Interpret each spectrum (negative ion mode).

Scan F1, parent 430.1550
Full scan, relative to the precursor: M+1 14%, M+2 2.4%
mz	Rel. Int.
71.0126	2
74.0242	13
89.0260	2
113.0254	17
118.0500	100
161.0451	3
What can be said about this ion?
Ion formula probably C15H28NO13-. Observed at 5.7 min.

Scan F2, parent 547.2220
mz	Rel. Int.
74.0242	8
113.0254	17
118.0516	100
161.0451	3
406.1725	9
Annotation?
By mass alone: 113.0254 C5H5O3-, 74.0242 C2H4NO2-. Observed at 5.7 min.

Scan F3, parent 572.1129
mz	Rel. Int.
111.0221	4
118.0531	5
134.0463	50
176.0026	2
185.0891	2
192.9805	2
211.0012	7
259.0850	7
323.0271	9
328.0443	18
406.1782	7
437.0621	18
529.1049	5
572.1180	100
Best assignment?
Ion formula probably C19H23N7O12P-. This scan alone may not settle the call. Observed at 5.7 min.

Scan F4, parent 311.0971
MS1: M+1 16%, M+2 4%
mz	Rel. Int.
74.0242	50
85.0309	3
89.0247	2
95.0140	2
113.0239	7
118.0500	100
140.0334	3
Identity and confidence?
Composition C11H19O10-; not identified further. This scan alone may not settle the call. Much of the strong signal is not assigned to this ion. Observed at 5.8 min.

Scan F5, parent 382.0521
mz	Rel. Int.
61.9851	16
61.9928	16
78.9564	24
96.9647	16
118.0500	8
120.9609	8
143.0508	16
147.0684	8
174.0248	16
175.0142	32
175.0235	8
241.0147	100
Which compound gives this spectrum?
Candidate ion formulas, none certain: C15H16N3O5S2- 0.40. By mass alone: 118.0500 C4H8NO3-. Observed at 5.8 min.

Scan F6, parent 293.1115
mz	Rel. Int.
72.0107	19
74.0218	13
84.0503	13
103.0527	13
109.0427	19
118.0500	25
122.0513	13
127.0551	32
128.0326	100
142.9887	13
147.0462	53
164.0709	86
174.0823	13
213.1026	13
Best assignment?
Composition C14H17N2O5-; not identified further. Observed at 5.8 min.

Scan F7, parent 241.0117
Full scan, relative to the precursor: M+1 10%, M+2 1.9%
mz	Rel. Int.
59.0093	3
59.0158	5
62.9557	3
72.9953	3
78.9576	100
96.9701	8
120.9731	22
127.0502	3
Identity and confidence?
C6H10O8P-; most likely C6H11O8P as [M-H]-. No structure assigned. This scan alone may not settle the call. Observed at 5.8 min.

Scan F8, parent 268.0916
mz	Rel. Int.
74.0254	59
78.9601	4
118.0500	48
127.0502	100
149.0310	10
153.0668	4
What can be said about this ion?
Candidate ion formulas, none certain: C11H14N3O5- 0.22. By mass alone: 118.0500 C4H8NO3-, 74.0254 C2H4NO2-. Observed at 5.8 min.

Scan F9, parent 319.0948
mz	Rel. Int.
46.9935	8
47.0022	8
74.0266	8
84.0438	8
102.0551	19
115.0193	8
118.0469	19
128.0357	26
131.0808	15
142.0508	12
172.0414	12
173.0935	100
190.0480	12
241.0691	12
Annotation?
By mass alone: 131.0808 C5H11N2O2-, 102.0551 C4H8NO2-. Observed at 5.8 min.

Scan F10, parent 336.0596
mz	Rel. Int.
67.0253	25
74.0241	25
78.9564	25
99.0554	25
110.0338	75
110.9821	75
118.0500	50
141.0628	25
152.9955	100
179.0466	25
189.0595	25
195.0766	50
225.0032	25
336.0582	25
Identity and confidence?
By mass alone: 118.0500 C4H8NO3-, 74.0241 C2H4NO2-. Observed at 5.8 min.

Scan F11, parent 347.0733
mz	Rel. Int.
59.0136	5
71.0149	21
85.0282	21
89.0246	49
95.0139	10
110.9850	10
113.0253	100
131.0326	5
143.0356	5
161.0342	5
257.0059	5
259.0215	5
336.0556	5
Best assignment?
Ion formula probably C11H20ClO10-. This ion alone may not settle the call. Observed at 5.8 min.

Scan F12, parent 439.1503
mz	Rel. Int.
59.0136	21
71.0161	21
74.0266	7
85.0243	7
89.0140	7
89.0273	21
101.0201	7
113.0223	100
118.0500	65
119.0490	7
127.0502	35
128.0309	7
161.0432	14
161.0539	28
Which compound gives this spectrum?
By mass alone: 118.0500 C4H8NO3-, 59.0136 C2H3O2-. Observed at 5.8 min.

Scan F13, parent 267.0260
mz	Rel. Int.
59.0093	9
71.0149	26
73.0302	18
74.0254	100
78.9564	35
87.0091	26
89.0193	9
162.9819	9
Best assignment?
Ion formula probably C6H13NaO8P-. This ion alone may not settle the call. Observed at 5.8 min.

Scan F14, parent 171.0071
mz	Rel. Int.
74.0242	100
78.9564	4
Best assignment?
Ion formula probably C3H8O6P-. This ion alone may not settle the call. Much of the strong signal is not assigned to this ion. The spectrum may be mixed. Observed at 5.8 min.

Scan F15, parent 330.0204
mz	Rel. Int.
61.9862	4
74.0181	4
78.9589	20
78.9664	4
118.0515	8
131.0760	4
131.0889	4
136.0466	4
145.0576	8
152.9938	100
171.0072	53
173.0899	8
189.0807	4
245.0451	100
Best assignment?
Candidate ion formulas, none certain: C12H13NO6PS- 0.58. If right, neutral C12H14NO6PS, [M-H]-. Observed at 5.8 min.

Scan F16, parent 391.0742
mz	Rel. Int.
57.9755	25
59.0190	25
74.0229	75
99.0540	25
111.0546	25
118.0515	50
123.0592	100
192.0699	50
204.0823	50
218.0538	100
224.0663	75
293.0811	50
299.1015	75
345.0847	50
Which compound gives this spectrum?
By mass alone: 74.0229 C2H4NO2-. Observed at 5.8 min.

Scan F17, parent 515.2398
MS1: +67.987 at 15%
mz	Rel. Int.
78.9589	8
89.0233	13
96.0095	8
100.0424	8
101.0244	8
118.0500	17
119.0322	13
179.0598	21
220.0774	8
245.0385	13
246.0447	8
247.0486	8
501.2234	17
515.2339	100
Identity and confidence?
By mass alone: 118.0500 C4H8NO3-, 96.0095 C4H2NO2-, 89.0233 C3H5O3-. Observed at 5.8 min.

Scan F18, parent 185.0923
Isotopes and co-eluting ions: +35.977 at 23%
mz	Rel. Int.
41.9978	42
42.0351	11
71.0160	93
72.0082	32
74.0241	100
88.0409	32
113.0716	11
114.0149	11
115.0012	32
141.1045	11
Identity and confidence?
Ion formula probably C8H13N2O3-. Observed at 5.9 min.

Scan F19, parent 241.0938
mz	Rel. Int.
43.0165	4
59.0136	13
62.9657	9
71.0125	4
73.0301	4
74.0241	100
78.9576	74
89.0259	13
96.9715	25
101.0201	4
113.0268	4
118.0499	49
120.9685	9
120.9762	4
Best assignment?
By mass alone: 118.0499 C4H8NO3-, 74.0241 C2H4NO2-, 59.0136 C2H3O2-. The spectrum may be mixed. Observed at 5.9 min.

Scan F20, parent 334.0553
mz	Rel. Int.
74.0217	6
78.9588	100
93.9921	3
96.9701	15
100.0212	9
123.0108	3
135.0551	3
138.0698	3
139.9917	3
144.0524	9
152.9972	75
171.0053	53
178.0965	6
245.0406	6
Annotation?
C9H13N5O7P-; most likely C9H14N5O7P as [M-H]-. No structure assigned. Observed at 5.9 min.
Possible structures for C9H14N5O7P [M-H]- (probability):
Nc1nc2c(ncn2COC(CO)COP(=O)(O)O)c(=O)[nH]1, p=0.10
Nc1nc2c(ncn2COCC(O)COP(=O)(O)O)c(=O)[nH]1 (in silico), p=0.08
dihydroneopterin phosphate, Nc1nc(=O)c2c([nH]1)NCC(C(O)C(O)COP(=O)(O)O)=N2, p=0.06
none of these, p=0.76

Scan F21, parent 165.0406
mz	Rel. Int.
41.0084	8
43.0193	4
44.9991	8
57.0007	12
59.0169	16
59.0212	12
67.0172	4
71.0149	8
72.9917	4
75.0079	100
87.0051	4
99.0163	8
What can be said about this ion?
C5H9O6-; most likely C5H10O6 as [M-H]-. No structure assigned. This scan alone may not settle the call. Observed at 5.9 min.
Possible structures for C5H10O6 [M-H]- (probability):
Xylonic acid, O=C(O)C(O)C(O)C(O)CO, p=0.24
none of these, p=0.76

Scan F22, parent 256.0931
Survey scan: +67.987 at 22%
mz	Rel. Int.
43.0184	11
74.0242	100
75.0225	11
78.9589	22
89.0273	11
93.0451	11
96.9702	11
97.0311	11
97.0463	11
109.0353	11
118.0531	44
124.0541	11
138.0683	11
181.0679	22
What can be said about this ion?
C8H19NO6P-; most likely C8H20NO6P as [M-H]-. No structure assigned. This scan alone may not settle the call. Observed at 5.9 min.
Possible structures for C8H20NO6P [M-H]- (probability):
CCCCNCC(O)C(O)COP(=O)(O)O (in silico), p=0.11
Glycero-3-phosphocholine, C[N+](C)(C)CCOP(=O)([O-])OCC(O)CO, p=0.03
none of these, p=0.86

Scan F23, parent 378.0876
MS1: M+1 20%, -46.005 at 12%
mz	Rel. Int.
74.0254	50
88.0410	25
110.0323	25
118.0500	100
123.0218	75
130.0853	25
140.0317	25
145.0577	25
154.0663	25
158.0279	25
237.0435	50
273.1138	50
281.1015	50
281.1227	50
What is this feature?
By mass alone: 118.0500 C4H8NO3-, 88.0410 C3H6NO2-, 74.0254 C2H4NO2-. Observed at 5.9 min.

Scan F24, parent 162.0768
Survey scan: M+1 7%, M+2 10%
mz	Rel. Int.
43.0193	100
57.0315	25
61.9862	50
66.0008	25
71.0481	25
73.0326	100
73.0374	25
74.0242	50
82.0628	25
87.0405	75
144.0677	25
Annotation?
Composition C6H12NO4-; not identified further. Much of the strong signal is not assigned to this ion. Observed at 5.9 min.

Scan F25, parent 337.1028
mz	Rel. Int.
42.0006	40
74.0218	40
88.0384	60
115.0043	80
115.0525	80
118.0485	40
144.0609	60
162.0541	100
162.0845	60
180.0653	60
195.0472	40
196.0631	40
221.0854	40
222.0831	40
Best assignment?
Ion formula probably C15H17N2O7-. This scan alone may not settle the call. Observed at 5.9 min.

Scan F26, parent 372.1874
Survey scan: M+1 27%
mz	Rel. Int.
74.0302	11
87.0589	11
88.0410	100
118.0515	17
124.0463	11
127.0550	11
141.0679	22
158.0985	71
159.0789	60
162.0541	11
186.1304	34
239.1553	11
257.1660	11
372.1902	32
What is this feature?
C15H26N5O6-; most likely C15H27N5O6 as [M-H]-. No structure assigned. This scan alone may not settle the call. Observed at 5.9 min.
Possible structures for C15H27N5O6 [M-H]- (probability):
CC(N)C(=O)NC(C)C(=O)NC(C)C(=O)NC(C)C(=O)NC(C)C(=O)O, p=0.31
none of these, p=0.69

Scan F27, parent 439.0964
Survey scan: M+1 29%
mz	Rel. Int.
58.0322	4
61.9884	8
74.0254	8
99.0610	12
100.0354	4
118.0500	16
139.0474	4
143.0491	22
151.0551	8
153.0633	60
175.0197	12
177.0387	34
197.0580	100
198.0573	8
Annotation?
Candidate ion formulas, none certain: C22H19N2O6S- 0.09. By mass alone: 118.0500 C4H8NO3-, 74.0254 C2H4NO2-. Observed at 5.9 min.

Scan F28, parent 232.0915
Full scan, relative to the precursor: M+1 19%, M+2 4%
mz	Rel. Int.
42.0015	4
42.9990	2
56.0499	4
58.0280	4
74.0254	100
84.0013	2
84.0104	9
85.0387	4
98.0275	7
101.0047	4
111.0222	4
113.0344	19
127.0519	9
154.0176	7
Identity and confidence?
Ion formula probably C8H14N3O5-. Likely class: Carboxylic acids and derivatives. Observed at 5.9 min.
Possible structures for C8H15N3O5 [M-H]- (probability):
Asn-Thr, CC(O)C(NC(=O)C(N)CC(N)=O)C(=O)O, p=0.10
none of these, p=0.90

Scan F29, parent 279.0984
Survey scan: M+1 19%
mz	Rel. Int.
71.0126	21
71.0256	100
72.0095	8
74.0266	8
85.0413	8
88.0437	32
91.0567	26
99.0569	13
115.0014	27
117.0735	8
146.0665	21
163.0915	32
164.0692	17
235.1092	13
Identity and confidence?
Precursor loses CO2 to 235.1092. By mass alone: 99.0569 C4H7N2O-, 71.0256 C2H3N2O-, 71.0126 C3H3O2-. Observed at 5.9 min.

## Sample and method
Source: Homo sapiens
MS platform: ABI Sciex 6600 TripleTOF
Study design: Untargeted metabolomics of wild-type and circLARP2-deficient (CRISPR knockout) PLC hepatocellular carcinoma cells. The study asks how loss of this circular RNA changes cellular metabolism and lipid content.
Preparation in this study: Cells washed with PBS, extracted with cold methanol/acetonitrile (1:1), dried, redissolved in acetonitrile/water; HILIC (BEH Amide) with ammonium acetate/hydroxide and acetonitrile gradient; AB Sciex 6600 TripleTOF, positive and negative modes.
Strain: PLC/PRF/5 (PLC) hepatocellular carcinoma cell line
Material: Cultured cells
Genotype: circLARP2 knockout
This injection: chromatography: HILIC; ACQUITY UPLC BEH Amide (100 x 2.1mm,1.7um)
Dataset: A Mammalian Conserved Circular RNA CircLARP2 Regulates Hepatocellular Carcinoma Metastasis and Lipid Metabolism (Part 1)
